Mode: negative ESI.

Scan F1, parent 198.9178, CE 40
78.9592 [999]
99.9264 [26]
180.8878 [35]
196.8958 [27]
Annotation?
Reads as inorganic or metal-containing ion. The spectrum may be mixed. Elutes at 6.0 min.

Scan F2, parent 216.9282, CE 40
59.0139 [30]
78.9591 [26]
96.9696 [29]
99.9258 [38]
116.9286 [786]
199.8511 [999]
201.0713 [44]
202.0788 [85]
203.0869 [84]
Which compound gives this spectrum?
Reads as inorganic or metal-containing ion. The spectrum may be mixed. Elutes at 6.0 min.

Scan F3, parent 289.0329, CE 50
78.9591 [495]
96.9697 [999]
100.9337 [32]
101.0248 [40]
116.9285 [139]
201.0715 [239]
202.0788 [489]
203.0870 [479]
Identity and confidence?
Ion formula probably C7H14O10P-. This spectrum alone may not be enough to confirm it. Elutes at 6.0 min.
Annotated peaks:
- 78.9591 = O3P-
- 96.9697 = H2O4P-
- 101.0248 = C4H5O3-
Ranked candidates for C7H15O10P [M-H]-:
- O=C(C(O)C(O)CO)C(O)C(O)COP(=O)(O)O, p=0.15
- O=P(O)(O)OCC1(O)OC(CO)C(O)C(O)C1O, p=0.04
- glycero-manno-heptose 7-phosphate, O=P(O)(O)OCC(O)C1OC(O)C(O)C(O)C1O, p=0.03
- something else, p=0.78

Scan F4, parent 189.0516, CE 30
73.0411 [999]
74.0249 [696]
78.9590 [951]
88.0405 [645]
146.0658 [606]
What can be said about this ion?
Likely formula C6H10N2O5 ([M-H]-, ion C6H9N2O5-). Likely class: Carboxylic acids and derivatives. Elutes at 6.0 min.
Annotated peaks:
- 73.0411 = C2H5N2O-
- 74.0249 = C2H4NO2-
- 88.0405 = C3H6NO2-
Ranked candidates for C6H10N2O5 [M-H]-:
- Glycyl-dl-aspartic acid, NCC(=O)NC(CC(=O)O)C(=O)O, p=0.43
- something else, p=0.57

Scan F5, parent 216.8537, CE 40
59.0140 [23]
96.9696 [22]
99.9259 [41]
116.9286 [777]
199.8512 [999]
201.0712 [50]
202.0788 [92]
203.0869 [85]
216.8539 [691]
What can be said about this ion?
Reads as inorganic or metal-containing ion. Elutes at 6.0 min.

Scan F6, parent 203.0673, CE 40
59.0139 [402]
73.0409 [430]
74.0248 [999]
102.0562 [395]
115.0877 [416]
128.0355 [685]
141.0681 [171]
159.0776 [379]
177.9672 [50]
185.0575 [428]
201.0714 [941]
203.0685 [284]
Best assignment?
[M-H]- of C7H12N2O5; a weak lead is glycyl-glutamate, NCC(=O)NC(CCC(=O)O)C(=O)O or something close to it. Likely class: Carboxylic acids and derivatives. Elutes at 6.0 min.
Annotated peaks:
- 59.0139 = C2H3O2-
- 73.0409 = C2H5N2O-
- 74.0248 = C2H4NO2-
- 102.0562 = C4H8NO2-
- 115.0877 = C5H11N2O-
- 128.0355 = C5H6NO3-
- 159.0776 = C6H11N2O3-
- 185.0575 = C7H9N2O4-
- 203.0685 = precursor
Ranked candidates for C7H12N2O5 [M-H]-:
- glycyl-glutamate, NCC(=O)NC(CCC(=O)O)C(=O)O, p=0.58
- something else, p=0.42

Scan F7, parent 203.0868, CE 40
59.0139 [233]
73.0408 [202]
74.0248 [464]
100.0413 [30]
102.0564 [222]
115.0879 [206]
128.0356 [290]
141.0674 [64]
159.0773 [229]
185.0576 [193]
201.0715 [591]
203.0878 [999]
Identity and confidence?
No confident formula. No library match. The spectrum may be mixed. Elutes at 6.0 min.

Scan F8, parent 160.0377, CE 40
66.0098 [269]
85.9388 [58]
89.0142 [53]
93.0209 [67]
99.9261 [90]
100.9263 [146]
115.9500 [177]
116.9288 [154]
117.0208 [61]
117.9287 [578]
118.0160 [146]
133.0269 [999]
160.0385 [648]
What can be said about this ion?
Ion formula probably C5H2N7-. The spectrum may be mixed. Elutes at 6.0 min.
Ranked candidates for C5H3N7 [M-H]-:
- N#CNc1nc(N)nc(C#N)n1 (in silico), p=0.13
- something else, p=0.87

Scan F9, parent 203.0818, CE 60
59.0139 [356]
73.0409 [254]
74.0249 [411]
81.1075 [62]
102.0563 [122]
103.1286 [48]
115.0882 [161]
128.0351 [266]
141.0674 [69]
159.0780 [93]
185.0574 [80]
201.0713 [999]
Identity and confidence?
No confident formula. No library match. The spectrum may be mixed. Elutes at 6.0 min.

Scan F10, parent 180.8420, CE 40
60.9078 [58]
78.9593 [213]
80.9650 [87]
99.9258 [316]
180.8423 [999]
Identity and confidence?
Reads as inorganic or metal-containing ion. Elutes at 6.0 min.

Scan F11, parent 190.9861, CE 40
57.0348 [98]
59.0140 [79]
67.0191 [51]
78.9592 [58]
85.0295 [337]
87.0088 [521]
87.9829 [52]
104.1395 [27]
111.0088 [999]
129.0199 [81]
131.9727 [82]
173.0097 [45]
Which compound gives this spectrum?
No confident formula. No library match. The spectrum may be mixed. Elutes at 6.0 min.

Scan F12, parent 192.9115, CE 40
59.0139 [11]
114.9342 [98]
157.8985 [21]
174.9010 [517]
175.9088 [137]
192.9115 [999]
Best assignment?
Reads as inorganic or metal-containing ion. Elutes at 6.1 min.

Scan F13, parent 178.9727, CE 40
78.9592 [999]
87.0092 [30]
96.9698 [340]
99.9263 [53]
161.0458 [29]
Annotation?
Likely salt cluster ion: C2H5O6PNa-. The spectrum may be mixed. Elutes at 6.1 min.

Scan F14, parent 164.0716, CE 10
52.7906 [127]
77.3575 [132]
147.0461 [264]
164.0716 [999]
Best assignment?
Likely formula C9H11NO2 ([M-H]-, ion C9H10NO2-). A better scan would help confirm this. Elutes at 6.1 min.
Annotated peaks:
- 147.0461 = C9H7O2-
- 164.0716 = precursor
Ranked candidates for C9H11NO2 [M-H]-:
- 4-(2-aminocyclopropyl)benzene-1,3-diol, NC1CC1c1ccc(O)cc1O, p=0.06
- Phenylalanine, NC(Cc1ccccc1)C(=O)O, p=0.04
- something else, p=0.90

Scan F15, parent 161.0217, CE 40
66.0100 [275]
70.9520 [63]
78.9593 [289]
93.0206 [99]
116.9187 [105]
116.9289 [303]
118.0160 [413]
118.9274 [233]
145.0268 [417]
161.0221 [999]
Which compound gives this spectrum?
Ion formula probably C5HN6O-. The spectrum may be mixed. Elutes at 6.1 min.

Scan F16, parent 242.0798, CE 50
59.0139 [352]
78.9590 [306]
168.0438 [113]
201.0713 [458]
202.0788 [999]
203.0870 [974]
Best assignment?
Ion formula probably C7H17NO6P-. This spectrum alone may not be enough to confirm it. Much of the strong signal is not assigned to this ion. Elutes at 6.1 min.

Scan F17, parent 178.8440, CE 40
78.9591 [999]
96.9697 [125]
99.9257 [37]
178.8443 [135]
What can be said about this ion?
Reads as inorganic or metal-containing ion. The spectrum may be mixed. Elutes at 6.1 min.

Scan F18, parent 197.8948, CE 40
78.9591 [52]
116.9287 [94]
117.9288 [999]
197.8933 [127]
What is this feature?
Reads as inorganic or metal-containing ion. The spectrum may be mixed. Elutes at 6.1 min.

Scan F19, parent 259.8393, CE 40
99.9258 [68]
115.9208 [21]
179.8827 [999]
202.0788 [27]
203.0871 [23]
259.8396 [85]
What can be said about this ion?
Reads as inorganic or metal-containing ion. Elutes at 6.1 min.

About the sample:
Mass spectrometer: Thermo Orbitrap Exploris 120
Run type: pooled QC
Sample metadata: chromatography: HILIC; Atlantis Premier BEH Z-HILIC Column (2.1 × 100 mm, 1.7 μm); material: Colon
Dataset: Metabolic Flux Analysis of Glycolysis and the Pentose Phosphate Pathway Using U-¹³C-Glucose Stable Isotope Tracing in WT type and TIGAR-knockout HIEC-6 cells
